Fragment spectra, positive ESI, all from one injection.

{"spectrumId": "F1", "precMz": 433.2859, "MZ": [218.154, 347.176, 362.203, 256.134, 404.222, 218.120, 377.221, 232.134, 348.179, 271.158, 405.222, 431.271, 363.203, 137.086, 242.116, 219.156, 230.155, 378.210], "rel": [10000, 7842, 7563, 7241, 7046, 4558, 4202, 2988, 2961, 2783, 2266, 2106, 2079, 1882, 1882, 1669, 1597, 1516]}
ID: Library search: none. No confident formula. Precursor loses C4H8 to 377.221. Eluted at 7.5 min.

{"spectrumId": "F2", "precMz": 447.3010, "MZ": [230.154, 431.270, 231.157, 202.123, 432.275], "rel": [10000, 1718, 1689, 1406, 428], "assignment": ["C15H20NO+", "C28H35N2O2+ loss of CH4", "", "C13H16NO+", ""]}
ID: Likely formula C29H38N2O2 ([M+H]+, ion C29H39N2O2+). (p = 0.76). Eluted at 7.5 min.

{"spectrumId": "F3", "precMz": 418.3106, "MZ": [362.248, 363.250, 136.076, 240.173, 418.306, 108.044, 364.252], "rel": [10000, 3342, 2178, 1160, 801, 486, 419], "assignment": ["C25H32NO+ loss of C4H8", "", "C8H10NO+", "C17H22N+", "precursor", "C6H6NO+", ""]}
ID: Ion formula probably C29H40NO+. (p = 0.71). Eluted at 7.8 min.

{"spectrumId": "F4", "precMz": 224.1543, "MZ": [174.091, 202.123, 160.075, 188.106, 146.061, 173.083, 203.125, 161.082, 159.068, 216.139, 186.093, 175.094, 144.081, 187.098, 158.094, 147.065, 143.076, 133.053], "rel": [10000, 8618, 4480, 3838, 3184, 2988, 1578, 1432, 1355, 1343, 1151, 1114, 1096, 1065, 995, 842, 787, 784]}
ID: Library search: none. No confident formula. Eluted at 7.9 min.

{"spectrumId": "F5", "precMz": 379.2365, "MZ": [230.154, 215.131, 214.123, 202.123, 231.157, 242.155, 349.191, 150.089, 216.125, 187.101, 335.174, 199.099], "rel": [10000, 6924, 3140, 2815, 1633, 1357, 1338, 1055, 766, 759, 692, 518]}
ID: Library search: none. Candidate ion formulas, none certain: C24H31N2O2+ (score 0.23, explains 81%). Eluted at 8.0 min.

{"spectrumId": "F6", "precMz": 461.2805, "MZ": [443.270, 389.222, 461.281, 444.273, 230.155, 428.247, 390.226, 374.200, 429.250, 231.158, 202.122, 445.265, 375.202, 254.153, 413.221], "rel": [10000, 9097, 4741, 3337, 3064, 2700, 2338, 2224, 871, 685, 685, 601, 556, 532, 503], "assignment": ["C29H35N2O2+ loss of H2O", "C25H29N2O2+ loss of C4H8O", "precursor", "", "C15H20NO+", "C28H32N2O2+•", "", "C24H26N2O2+•", "", "", "C13H16NO+", "", "", "C17H20NO+", "C27H29N2O2+ loss of C2H8O"]}
ID: Likely formula C29H36N2O3 ([M+H]+, ion C29H37N2O3+). (p = 0.82). Eluted at 8.1 min.

{"spectrumId": "F7", "precMz": 417.2538, "MZ": [387.207, 388.211, 417.255, 202.122, 359.174, 385.231, 373.192, 228.138, 401.222, 162.092, 357.196, 402.230, 386.229, 203.124], "rel": [10000, 3018, 2064, 1749, 1379, 1193, 797, 740, 710, 691, 670, 662, 489, 467], "assignment": ["C25H27N2O2+ loss of C2H6", "", "precursor", "C13H16NO+", "C23H23N2O2+ loss of C4H10", "", "C24H25N2O2+ loss of C3H8", "C15H18NO+", "C26H29N2O2+ loss of CH4", "", "C24H25N2O+ loss of C3H8O", "", "", ""]}
ID: Ion formula probably C27H33N2O2+. (p = 0.76). Eluted at 8.3 min.

{"spectrumId": "F8", "precMz": 391.2639, "MZ": [133.064, 145.100, 157.101, 137.096, 105.071, 161.098, 119.085, 133.101, 117.071, 159.117, 121.101, 131.085, 147.081, 142.077, 171.118, 183.116, 91.054, 143.087], "rel": [10000, 2925, 2861, 2620, 2440, 1962, 1880, 1815, 1730, 1719, 1714, 1697, 1665, 1578, 1514, 1449, 1401, 1401], "assignment": ["C9H9O+", "", "C12H13+", "C9H13O+", "", "", "C9H11+", "C10H13+", "", "C12H15+", "C9H13+", "C10H11+", "", "C11H10+•", "", "C14H15+", "C7H7+", ""]}
ID: Likely formula C27H34O2 ([M+H]+, ion C27H35O2+). (p = 0.79). Eluted at 8.5 min.
Possible structures for C27H34O2 [M+H]+ (probability): CC(C=CC=O)=CC=CC=C(C)C=CC=C(C)C=CC1=C(C)C(=O)CCC1(C)C (in silico): 0.14; CC(C=CC=O)=CC=CC=C(C)C=CC=C(C)C=CC1=C(C)CC(=O)CC1(C)C (in silico): 0.04; not listed: 0.82

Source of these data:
Source given for the study: food metagenome
Mass spectrometer: maXis
Food category: reference material_animalfeedorsupplement
Method: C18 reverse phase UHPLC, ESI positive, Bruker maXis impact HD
Extract: ethanol-water (9:1)
Setting: liquid
Project: GFOP - Food - Beverage - Data set 1
